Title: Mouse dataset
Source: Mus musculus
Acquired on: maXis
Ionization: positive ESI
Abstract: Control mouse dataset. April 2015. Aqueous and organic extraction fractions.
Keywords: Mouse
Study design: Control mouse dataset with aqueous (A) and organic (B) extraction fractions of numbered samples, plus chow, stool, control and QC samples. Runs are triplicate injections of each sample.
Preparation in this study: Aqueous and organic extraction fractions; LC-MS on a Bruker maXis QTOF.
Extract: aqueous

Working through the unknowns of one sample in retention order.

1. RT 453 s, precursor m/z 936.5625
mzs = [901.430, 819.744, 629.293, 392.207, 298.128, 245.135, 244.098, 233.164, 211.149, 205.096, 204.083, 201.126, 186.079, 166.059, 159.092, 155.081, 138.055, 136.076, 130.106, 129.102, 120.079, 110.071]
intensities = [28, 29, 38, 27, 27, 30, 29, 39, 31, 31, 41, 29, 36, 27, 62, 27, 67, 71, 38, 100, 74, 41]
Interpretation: Low-mass fragments fit 138.055 C7H8NO2+. No formula scored well. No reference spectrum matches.

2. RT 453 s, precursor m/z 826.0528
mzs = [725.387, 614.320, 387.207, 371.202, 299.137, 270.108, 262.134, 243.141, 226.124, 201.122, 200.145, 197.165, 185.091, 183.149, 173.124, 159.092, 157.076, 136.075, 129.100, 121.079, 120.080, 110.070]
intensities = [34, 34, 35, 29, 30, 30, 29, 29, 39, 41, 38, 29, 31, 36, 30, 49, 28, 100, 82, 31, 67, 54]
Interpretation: No formula scored well. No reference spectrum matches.

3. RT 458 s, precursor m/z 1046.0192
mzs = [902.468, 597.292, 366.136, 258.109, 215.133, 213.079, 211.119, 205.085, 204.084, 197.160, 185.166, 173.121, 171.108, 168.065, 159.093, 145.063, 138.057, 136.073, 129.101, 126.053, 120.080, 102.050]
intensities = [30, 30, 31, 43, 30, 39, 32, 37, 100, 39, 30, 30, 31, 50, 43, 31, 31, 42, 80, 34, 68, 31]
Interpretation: No formula scored well. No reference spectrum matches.

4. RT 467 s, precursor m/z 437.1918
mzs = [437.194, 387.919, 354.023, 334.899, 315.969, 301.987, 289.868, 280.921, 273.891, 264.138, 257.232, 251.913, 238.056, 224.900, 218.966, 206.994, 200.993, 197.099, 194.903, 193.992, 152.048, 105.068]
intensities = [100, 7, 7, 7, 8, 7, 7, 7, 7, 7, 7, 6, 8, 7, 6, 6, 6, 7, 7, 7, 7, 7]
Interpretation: Best ion formula, uncertain: C24H30NaO6+. Another ion of the same compound would help confirm this.

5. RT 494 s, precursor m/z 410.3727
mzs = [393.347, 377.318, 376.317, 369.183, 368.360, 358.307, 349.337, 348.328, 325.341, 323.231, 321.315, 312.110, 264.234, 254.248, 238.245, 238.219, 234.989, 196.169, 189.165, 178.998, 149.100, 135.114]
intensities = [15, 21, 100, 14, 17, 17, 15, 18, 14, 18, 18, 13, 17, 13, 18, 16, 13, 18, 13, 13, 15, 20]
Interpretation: Precursor loses C2H2O to 368.360. Candidate ion formulas, none certain: C24H48N3O2+ (28% of fragment height). If right, neutral C24H47N3O2, [M+H]+. If C24H48N3O2+: peaks explained: 393.347 C24H45N2O2+, 368.360 C22H46N3O+, 321.315 C22H41O+, 254.248 C16H32NO+, 196.169 C12H22NO+. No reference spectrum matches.

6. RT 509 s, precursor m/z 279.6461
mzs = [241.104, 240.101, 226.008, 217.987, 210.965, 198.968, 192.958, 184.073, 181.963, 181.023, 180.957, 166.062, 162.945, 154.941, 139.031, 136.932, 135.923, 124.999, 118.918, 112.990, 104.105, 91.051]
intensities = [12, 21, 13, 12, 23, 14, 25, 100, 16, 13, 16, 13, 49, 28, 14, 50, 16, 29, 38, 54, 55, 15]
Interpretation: No formula scored well. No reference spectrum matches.

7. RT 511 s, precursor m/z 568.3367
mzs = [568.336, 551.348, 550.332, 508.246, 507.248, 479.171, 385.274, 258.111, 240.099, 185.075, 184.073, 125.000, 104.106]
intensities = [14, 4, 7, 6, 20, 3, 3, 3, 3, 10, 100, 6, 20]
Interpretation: Likely the lipid LPC 22:6 (C30H50NO7P, [M+H]+).
Assigned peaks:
  104.106 = C5H14NO+
  125.000 = C2H6O4P+
  184.073 = C5H15NO4P+
  568.336 = C30H51NO7P+ precursor

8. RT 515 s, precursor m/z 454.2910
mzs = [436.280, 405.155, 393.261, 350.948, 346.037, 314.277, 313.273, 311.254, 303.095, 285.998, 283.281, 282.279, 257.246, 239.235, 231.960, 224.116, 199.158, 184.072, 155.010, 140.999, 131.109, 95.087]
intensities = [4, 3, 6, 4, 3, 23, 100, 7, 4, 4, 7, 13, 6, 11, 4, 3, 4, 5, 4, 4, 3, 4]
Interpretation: Likely the lipid PE O-16:0 (C21H44NO7P, [M+H]+).
Assigned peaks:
  184.072 = C5H15NO4P+
  239.235 = C16H31O+
  257.246 = C16H33O2+
  282.279 = C18H36NO+
  311.254 = C19H35O3+
  313.273 = C19H37O3+

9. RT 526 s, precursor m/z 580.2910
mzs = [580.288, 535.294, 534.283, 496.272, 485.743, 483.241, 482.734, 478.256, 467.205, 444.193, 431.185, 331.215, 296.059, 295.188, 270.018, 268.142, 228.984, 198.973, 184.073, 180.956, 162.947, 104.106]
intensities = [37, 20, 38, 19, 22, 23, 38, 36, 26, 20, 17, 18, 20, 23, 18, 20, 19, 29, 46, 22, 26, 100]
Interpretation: Precursor loses CH2O2 to 534.283. Low-mass fragments fit 104.106 C5H14NO+. No formula scored well. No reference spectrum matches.

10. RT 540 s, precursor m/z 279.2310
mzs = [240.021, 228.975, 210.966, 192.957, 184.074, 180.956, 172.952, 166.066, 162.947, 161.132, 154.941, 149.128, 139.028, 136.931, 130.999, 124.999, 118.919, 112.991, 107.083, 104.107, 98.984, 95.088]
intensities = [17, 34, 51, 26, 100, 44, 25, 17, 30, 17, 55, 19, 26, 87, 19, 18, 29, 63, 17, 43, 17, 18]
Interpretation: Low-mass fragments fit 161.132 C12H17+. No formula scored well. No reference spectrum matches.

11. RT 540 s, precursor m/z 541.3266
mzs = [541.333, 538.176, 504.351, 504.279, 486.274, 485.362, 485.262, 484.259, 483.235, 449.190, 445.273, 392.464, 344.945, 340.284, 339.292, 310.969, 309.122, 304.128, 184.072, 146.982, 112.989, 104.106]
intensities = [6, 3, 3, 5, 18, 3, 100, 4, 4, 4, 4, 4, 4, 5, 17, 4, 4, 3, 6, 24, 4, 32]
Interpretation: Precursor loses C4H8 to 485.262. Low-mass fragments fit 104.106 C5H14NO+. No formula scored well. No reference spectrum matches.

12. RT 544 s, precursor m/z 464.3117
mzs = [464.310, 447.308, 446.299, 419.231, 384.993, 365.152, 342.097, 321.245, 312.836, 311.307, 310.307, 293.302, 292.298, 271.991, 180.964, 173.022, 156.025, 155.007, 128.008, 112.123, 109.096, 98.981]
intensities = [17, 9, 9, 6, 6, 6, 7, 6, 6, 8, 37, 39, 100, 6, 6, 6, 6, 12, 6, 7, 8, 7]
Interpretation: A weak lead: LPE O-18:2, C23H46NO6P, [M+H]+.
Assigned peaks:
  292.298 = C20H38N+
  310.307 = C20H40NO+
  446.299 = C23H45NO5P+
  464.310 = C23H47NO6P+ precursor

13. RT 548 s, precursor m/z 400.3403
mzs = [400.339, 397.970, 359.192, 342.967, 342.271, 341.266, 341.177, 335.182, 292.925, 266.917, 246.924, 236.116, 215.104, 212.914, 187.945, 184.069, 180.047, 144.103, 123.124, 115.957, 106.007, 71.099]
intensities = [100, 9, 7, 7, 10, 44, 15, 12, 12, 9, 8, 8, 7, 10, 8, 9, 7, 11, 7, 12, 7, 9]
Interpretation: Ion formula C23H46NO4+; adduct and structure open.

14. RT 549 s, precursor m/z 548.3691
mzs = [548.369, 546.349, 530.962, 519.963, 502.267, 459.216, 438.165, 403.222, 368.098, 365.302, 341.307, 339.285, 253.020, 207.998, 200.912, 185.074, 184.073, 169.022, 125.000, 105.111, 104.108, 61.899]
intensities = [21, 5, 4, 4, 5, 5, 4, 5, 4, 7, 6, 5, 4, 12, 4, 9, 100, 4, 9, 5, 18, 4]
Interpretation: Likely the lipid LPC 20:2 (C28H54NO7P, [M+H]+).
Assigned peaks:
  125.000 = C2H6O4P+
  184.073 = C5H15NO4P+
  207.998 = C5H7NO6P+
  339.285 = C21H39O3+
  365.302 = C23H41O3+
  403.222 = C20H36O6P+
  548.369 = C28H55NO7P+ precursor

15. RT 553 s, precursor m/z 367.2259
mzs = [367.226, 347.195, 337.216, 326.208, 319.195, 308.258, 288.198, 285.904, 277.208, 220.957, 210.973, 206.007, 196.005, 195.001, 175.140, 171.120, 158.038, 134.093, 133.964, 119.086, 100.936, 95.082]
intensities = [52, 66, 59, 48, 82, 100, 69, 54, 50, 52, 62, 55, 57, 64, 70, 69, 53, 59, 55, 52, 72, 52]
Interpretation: Best ion formula, uncertain: C24H31O3+. Much of the strong signal is not assigned to this ion.

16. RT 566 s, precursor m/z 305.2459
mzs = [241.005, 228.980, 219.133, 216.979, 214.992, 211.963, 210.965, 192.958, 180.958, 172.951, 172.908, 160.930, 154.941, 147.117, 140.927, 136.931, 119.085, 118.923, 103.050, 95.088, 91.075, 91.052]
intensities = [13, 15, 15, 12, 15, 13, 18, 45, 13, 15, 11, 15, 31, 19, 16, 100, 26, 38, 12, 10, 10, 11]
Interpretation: Best ion formula, uncertain: C20H33O2+. Much of the strong signal is not assigned to this ion.

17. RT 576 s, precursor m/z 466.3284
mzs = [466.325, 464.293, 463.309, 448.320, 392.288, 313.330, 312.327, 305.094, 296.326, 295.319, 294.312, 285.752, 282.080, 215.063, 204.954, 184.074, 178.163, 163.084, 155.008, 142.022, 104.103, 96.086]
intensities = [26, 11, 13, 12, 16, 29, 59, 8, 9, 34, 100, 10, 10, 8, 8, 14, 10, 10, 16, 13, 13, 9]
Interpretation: Likely the lipid LPE O-18:1 (C23H48NO6P, [M+H]+).

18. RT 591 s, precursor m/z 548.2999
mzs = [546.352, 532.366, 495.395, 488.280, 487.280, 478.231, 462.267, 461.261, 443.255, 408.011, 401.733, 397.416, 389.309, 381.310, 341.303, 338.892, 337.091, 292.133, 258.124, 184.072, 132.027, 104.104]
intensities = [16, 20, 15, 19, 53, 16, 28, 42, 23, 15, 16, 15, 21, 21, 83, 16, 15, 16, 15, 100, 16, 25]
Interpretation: Candidate ion formulas, none certain: C26H47NO9P+ (75% of fragment height). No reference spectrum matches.

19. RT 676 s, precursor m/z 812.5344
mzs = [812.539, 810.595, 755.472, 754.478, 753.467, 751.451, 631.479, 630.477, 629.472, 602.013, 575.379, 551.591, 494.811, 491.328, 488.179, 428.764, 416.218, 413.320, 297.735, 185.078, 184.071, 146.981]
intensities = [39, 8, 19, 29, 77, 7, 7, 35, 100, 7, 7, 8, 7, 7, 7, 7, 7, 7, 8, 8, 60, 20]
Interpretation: Best ion formula, uncertain: C44H79NO10P+. This scan alone may not settle the call.
Assigned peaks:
  184.071 = C5H15NO4P+
  413.320 = C31H41+
  491.328 = C29H48O4P+
  753.467 = C41H70O10P+
  754.478 = C41H71O10P+•
  812.539 = C44H79NO10P+ precursor

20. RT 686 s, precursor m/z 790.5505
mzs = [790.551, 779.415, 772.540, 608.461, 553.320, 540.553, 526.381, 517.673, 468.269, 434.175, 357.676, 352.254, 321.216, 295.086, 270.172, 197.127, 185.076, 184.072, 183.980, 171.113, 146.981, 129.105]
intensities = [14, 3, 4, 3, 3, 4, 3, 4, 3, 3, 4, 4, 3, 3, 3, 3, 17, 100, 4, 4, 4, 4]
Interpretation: Best ion formula, uncertain: C42H81NO10P+. This scan alone may not settle the call.
Assigned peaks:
  184.072 = C5H15NO4P+
  790.551 = C42H81NO10P+ precursor

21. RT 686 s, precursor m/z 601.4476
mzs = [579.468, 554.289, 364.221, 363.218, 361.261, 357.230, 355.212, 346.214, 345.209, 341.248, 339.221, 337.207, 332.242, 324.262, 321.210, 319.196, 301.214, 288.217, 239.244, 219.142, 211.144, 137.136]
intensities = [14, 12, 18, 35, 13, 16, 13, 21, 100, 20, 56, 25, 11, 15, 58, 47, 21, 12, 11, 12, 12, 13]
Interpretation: No formula scored well. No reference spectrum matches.

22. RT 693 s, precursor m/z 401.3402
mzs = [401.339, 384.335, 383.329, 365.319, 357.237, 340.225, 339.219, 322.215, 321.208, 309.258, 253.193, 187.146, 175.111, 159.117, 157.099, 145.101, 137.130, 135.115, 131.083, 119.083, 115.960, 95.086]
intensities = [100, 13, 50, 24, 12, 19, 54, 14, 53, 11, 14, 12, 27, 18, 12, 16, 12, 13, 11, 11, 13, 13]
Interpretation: Ion formula C27H45O2+; adduct and structure open.
